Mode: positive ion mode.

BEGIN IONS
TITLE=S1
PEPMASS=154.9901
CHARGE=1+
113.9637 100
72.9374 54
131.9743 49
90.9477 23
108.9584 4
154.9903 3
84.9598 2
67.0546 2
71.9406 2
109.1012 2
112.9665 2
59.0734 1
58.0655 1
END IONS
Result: Likely inorganic or metal-containing ion. Eluted at 269 s.

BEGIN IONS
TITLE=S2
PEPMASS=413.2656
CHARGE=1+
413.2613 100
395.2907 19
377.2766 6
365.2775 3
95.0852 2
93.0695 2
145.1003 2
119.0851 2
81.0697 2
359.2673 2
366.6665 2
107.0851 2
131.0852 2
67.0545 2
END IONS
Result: Low-mass fragments fit 131.0852 C10H11+, 119.0851 C9H11+, 107.0851 C8H11+, 95.0852 C7H11+, 93.0695 C7H9+, 81.0697 C6H9+, 67.0545 C5H7+. No formula scored well. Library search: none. Eluted at 261 s.

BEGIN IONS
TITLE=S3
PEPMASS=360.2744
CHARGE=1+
60.0448 100 C2H6NO+
173.1173 27 C9H17O3+
187.1328 24 C10H19O3+
155.1067 17 C9H15O2+
93.0701 17 C7H9+
95.0855 16 C7H11+
275.2002 11 C18H27O2+ (loss of CH11NO3)
107.0855 11 C8H11+
360.2693 9
109.0650 9 C7H9O+
81.0700 8 C6H9+
160.1335 8 C8H18NO2+
121.1011 8 C9H13+
67.0546 7 C5H7+
END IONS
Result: C19H38NO5+; most likely C19H37NO5 as [M+H]+. No structure assigned. Eluted at 262 s.

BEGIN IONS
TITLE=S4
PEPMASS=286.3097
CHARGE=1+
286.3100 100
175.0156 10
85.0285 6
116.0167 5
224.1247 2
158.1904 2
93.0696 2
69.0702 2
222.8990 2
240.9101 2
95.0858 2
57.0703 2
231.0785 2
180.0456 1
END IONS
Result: Tentative composition C18H40NO+. The call may need more than this one scan. Eluted at 270 s.

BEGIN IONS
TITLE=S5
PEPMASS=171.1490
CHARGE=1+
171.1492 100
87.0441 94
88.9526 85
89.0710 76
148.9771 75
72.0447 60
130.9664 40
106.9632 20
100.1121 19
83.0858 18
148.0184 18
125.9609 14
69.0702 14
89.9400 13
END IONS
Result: C9H19N2O+; most likely C9H18N2O as [M+H]+. No structure assigned. Much of the strong signal is not assigned to this ion. Eluted at 254 s.

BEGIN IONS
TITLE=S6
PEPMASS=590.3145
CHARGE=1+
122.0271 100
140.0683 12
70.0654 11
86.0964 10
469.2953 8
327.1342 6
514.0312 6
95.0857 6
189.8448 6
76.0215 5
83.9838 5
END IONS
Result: Low-mass fragments fit 95.0857 C7H11+, 86.0964 C5H12N+, 70.0654 C4H8N+. Tentative formulas, best first: C32H48NO7S+, score 0.19. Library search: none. Eluted at 250 s.

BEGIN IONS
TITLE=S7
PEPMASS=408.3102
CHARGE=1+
355.2632 100 C24H35O2+ (loss of 2 H2O + NH3)
373.2737 29 C24H37O3+ (loss of H2O + NH3)
356.2665 14
213.1636 10 C16H21+
145.1012 7 C11H13+
159.1168 7 C12H15+
337.2525 5 C24H33O+ (loss of H9NO3)
199.1481 5 C15H19+
245.1533 5
147.1168 5 C11H15+
107.0855 4 C8H11+
133.1011 4 C10H13+
81.0700 4 C6H9+
319.2423 4 C24H31+ (loss of H11NO4)
END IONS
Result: [M+NH4]+ of C24H38O4; a weak lead is 7alpha-hydroxy-3-oxo-5beta-cholan-24-oate, CC(CCC(=O)O)C1CCC2C3C(O)CC4CC(=O)CCC4(C)C3CCC12C or something close to it. Class: Steroids and steroid derivatives. Eluted at 261 s.
Ranked candidates for C24H38O4 [M+NH4]+: Apocholic acid, CC(CCC(=O)O)C1CCC2=C3CCC4CC(O)CCC4(C)C3CC(O)C21C 30% | 7alpha-hydroxy-3-oxo-5beta-cholan-24-oate, CC(CCC(=O)O)C1CCC2C3C(O)CC4CC(=O)CCC4(C)C3CCC12C 12% | none of these 58%

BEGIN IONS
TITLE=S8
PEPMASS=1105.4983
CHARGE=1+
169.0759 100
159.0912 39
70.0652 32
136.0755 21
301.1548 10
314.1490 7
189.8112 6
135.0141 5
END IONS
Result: Low-mass fragments fit 159.0912 C10H11N2+, 70.0652 C4H8N+. Often a marker: 159.0912 (tryptophan immonium), 70.0652 (proline immonium); isomers are possible. No formula scored well. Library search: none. Eluted at 259 s.

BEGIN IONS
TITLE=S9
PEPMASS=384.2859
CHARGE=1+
74.0715 100
384.2856 76 C20H38N3O4+ precursor
293.2108 31 C18H29O3+ (loss of C2H9N3O)
144.0808 15 C10H10N+
311.2200 11 C16H29N3O3+•
211.1327 5 C12H19O3+
252.1094 5
57.0452 4 C2H5N2+
275.2008 4
83.0856 4
93.0702 3
107.0853 3
119.0851 3
153.1275 3
END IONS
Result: Tentative composition C20H38N3O4+. Eluted at 257 s.

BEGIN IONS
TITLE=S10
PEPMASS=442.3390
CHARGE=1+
59.0496 100 C3H7O+
117.0911 32 C6H13O2+
287.1957 16
175.1334 12 C9H19O3+
137.0593 8 C8H9O2+
132.0767 8
351.0864 7
84.0808 6
57.0339 6 C3H5O+
353.2477 6
233.1753 5 C12H25O4+
267.1695 5
371.2585 5
95.0854 4 C7H11+
END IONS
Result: [M+NH4]+ of C21H44O8, probably PPG (7), CC(O)COC(C)COC(C)COC(C)COC(C)COC(C)COC(C)CO. Class: Organooxygen compounds. Eluted at 255 s.
Ranked candidates for C21H44O8 [M+NH4]+: PPG (7), CC(O)COC(C)COC(C)COC(C)COC(C)COC(C)COC(C)CO 85% | none of these 15%

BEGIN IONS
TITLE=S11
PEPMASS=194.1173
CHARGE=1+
194.1175 100 C11H16NO2+ precursor
135.0440 56 C8H7O2+ (loss of C3H9N)
58.0656 18 C3H8N+
107.0489 3 C7H7O+ (loss of C4H9NO)
136.0472 2
116.9678 1
111.9682 1
112.9662 1
93.0700 1
89.0598 1
END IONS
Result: [M]+ of C11H16NO2; best candidate, uncertain: (4-carboxyphenyl)methyl-trimethylazanium, C[N+](C)(C)Cc1ccc(C(=O)O)cc1. Eluted at 268 s.
Ranked candidates for C11H16NO2 [M]+: (4-carboxyphenyl)methyl-trimethylazanium, C[N+](C)(C)Cc1ccc(C(=O)O)cc1 58% | (3-carboxyphenyl)methyl-trimethylazanium, C[N+](C)(C)Cc1cccc(C(=O)O)c1 6% | none of these 36%

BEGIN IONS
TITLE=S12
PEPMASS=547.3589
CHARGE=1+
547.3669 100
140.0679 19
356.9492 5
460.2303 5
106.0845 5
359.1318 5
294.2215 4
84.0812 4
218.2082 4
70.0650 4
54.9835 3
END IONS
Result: Low-mass fragments fit 84.0812 C5H10N+, 70.0650 C4H8N+. Often a marker: 84.0812 (lysine or pipecolate immonium), 70.0650 (proline immonium); isomers are possible. No formula scored well. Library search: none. Eluted at 251 s.

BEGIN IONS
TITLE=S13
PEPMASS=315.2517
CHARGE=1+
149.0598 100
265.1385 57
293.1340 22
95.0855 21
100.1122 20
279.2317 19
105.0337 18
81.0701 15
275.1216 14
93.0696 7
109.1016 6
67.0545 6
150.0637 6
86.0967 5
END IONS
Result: Tentative composition C18H35O4+. Eluted at 265 s.

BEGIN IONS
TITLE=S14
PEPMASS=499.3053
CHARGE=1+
191.1430 100 C13H19O+
140.0681 40
173.1323 35 C13H17+
189.1269 32 C13H17O+
119.0857 31 C9H11+
145.1013 29 C11H13+
499.3024 25 C30H43O6+ precursor
187.1482 23 C14H19+
159.1171 22 C12H15+
199.1480 20 C15H19+
121.0649 20 C8H9O+
391.2992 18 C28H39O+
161.0961 17 C11H13O+
201.1636 17 C15H21+
END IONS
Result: C30H43O6+; most likely C30H42O6 as [M+H]+. No structure assigned. Eluted at 268 s.

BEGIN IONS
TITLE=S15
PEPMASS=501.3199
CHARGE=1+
145.1010 100 C11H13+
173.1326 97 C13H17+
187.1482 87 C14H19+
119.0855 77 C9H11+
199.1479 76 C15H19+
175.1483 70 C13H19+
185.1325 70 C14H17+
159.1168 65 C12H15+
201.1641 63 C15H21+
501.3208 59 C30H45O6+ precursor
95.0852 51 C7H11+
147.1170 48 C11H15+
161.1320 47 C12H17+
105.0698 44 C8H9+
END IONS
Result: C30H45O6+; most likely C30H44O6 as [M+H]+. No structure assigned. Eluted at 260 s.

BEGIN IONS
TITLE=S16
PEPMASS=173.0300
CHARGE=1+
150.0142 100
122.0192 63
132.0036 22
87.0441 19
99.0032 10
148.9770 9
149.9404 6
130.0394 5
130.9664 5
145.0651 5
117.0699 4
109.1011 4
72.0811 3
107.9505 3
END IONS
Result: Likely inorganic or metal-containing ion. A better scan would help confirm this. Eluted at 252 s.

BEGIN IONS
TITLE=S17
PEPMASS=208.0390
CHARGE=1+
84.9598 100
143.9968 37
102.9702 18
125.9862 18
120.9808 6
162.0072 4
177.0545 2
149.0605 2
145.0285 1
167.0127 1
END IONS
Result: Reads as calcium adduct ion (CaC7H10N3O2+). Eluted at 255 s.

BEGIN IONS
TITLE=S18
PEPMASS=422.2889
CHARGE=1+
351.2318 100 C24H31O2+ (loss of H9NO3)
369.2424 82 C24H33O3+ (loss of 2 H2O + NH3)
387.2530 73 C24H35O4+ (loss of H2O + NH3)
323.2367 44 C23H31O+ (loss of CH9NO4)
305.2256 36 C23H29+
405.2634 17 C24H37O5+ (loss of NH3)
333.2213 14 C24H29O+ (loss of H11NO4)
370.2457 14
352.2341 14
159.1167 10 C12H15+
243.1383 9
95.0857 8 C7H11+
195.1172 8 C15H15+
388.2573 8
END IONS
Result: [M+NH4]+ of C24H36O5; a weak lead is 3a-7,12-diketo-cholanic-acid, CC(CCC(=O)O)C1CCC2C3C(=O)CC4CC(O)CCC4(C)C3CC(=O)C12C or something close to it. Class: Steroids and steroid derivatives. Eluted at 264 s.
Ranked candidates for C24H36O5 [M+NH4]+: 3a-7,12-diketo-cholanic-acid, CC(CCC(=O)O)C1CCC2C3C(=O)CC4CC(O)CCC4(C)C3CC(=O)C12C 30% | 3alpha-Hydroxy-1,7-dioxo-5beta-cholan-24-oic Acid, CC(CCC(=O)O)C1CCC2C3C(=O)CC4CC(O)CC(=O)C4(C)C3CCC12C 5% | CC(CCC(=O)O)C1CCC2C3CC(=O)C4CC(=O)CCC4(C)C3CC(O)C12C 3% | none of these 62%

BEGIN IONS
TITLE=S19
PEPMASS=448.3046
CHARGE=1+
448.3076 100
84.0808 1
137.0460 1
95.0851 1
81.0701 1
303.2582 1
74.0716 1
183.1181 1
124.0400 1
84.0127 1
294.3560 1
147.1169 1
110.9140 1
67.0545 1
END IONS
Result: Tentative composition C26H42NO5+. Eluted at 265 s.

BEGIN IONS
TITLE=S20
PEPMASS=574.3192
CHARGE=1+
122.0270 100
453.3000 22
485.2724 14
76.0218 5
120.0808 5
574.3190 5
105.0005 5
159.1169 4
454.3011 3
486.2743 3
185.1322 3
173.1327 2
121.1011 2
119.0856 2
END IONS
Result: Tentative formulas, best first: C32H48NO6S+, score 0.81. If C32H48NO6S+: peaks explained: 485.2724 C29H41O4S+, 453.3000 C29H41O4+, 122.0270 C3H8NO2S+, 120.0808 C8H10N+, 105.0005 C3H5O2S+, 76.0218 C2H6NS+. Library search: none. Eluted at 251 s.

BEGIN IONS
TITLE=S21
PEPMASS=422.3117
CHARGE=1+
277.2158 100 C18H29O2+
81.0700 63 C6H9+
189.1121 48 C9H17O4+
173.1178 46 C9H17O3+
125.0963 43 C8H13O+
123.1168 42 C9H15+
74.0716 40
67.0545 38 C5H7+
99.0803 36 C6H11O+
95.0855 34 C7H11+
195.1378 34 C12H19O2+
93.0699 32 C7H9+
109.1009 31 C8H13+
71.0858 28 C5H11+
END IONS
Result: Likely the lipid MG 18:1;O3 (C21H40O7, [M+NH4]+). Eluted at 260 s.

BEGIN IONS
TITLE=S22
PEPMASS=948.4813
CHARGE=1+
169.0971 100 C8H13N2O2+
173.1286 79 C8H17N2O2+
70.0655 54 C4H8N+
141.1022 44 C7H13N2O+
86.0964 40 C5H12N+
316.1498 37 C13H22N3O6+
201.1230 36 C9H17N2O3+
486.2726 32
205.0972 31 C11H13N2O2+
282.1812 31 C14H24N3O3+
120.0804 28 C8H10N+
188.0708 20 C11H10NO2+
318.1808 8 C17H24N3O3+
167.0811 6 C8H11N2O2+
END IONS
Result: C47H66N9O12+; most likely C47H65N9O12 as [M+H]+. No structure assigned. Eluted at 253 s.

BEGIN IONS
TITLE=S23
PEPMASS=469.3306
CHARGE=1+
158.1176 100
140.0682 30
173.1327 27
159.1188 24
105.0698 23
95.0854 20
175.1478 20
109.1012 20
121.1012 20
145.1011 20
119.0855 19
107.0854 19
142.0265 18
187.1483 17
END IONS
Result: Low-mass fragments fit 173.1327 C13H17+, 158.1176 C8H16NO2+, 145.1011 C11H13+, 121.1012 C9H13+, 119.0855 C9H11+, 109.1012 C8H13+, 107.0854 C8H11+, 105.0698 C8H9+, 95.0854 C7H11+. No formula scored well. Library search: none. Eluted at 259 s.

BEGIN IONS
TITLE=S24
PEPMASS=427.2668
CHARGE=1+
149.1327 100 C11H17+
161.1321 60 C12H17+
81.0697 48 C6H9+
107.0849 36 C8H11+
95.0850 27 C7H11+
133.1005 18 C10H13+
159.1166 18 C12H15+
147.1161 17 C11H15+
67.0544 17 C5H7+
277.2132 16 C16H30NaO2+
119.0849 14 C9H11+
145.1007 14 C11H13+
105.0699 13 C8H9+
109.1006 13 C8H13+
END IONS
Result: Likely the lipid MG 18:1;O3 (C21H40O7, [M+Na]+). This ion alone may not settle the call. Eluted at 263 s.

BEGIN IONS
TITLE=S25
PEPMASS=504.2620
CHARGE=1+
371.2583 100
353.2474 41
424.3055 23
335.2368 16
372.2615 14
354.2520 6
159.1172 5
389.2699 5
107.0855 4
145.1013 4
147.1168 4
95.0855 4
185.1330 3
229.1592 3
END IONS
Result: Tentative composition C24H42NO8S+. Eluted at 254 s.

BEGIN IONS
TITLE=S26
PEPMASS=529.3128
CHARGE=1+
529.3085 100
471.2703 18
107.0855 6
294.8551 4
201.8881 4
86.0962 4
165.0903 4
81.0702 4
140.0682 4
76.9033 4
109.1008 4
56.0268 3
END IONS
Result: Low-mass fragments fit 109.1008 C8H13+, 107.0855 C8H11+, 86.0962 C5H12N+, 81.0702 C6H9+. Often a marker: 86.0962 (leucine or isoleucine immonium); isomers are possible. No formula scored well. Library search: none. Eluted at 255 s.

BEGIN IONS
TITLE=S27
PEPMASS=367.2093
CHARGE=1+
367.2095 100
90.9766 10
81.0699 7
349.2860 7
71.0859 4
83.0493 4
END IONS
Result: Tentative composition C18H32NaO6+. Eluted at 249 s.

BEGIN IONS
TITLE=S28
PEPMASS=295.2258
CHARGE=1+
277.2160 100 C18H29O2+ (loss of H2O)
71.0858 61 C5H11+
81.0700 49 C6H9+
99.0804 49 C6H11O+
67.0546 47 C5H7+
151.1116 47 C10H15O+
95.0856 41 C7H11+
125.0960 37 C8H13O+
93.0698 36 C7H9+
107.0857 33 C8H11+
79.0544 33 C6H7+
295.2268 28 C18H31O3+ precursor
97.1012 28 C7H13+
121.1011 27 C9H13+
END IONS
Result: C18H31O3+; most likely C18H30O3 as [M+H]+. No structure assigned. Class: Fatty Acyls. Eluted at 266 s.

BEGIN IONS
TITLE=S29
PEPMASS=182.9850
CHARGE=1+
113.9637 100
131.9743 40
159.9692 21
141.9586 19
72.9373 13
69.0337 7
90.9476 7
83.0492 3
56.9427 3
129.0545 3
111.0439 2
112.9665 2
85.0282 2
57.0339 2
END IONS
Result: Likely inorganic or metal-containing ion. Eluted at 258 s.

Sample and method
Species: Mus musculus
Instrument: Q Exactive
Preparation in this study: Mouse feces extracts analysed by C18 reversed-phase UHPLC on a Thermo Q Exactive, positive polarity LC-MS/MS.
This injection: medium: normal chow diet; material: feces; genotype: ob/ob leptin-deficient
Data set: SEED - Fpr1
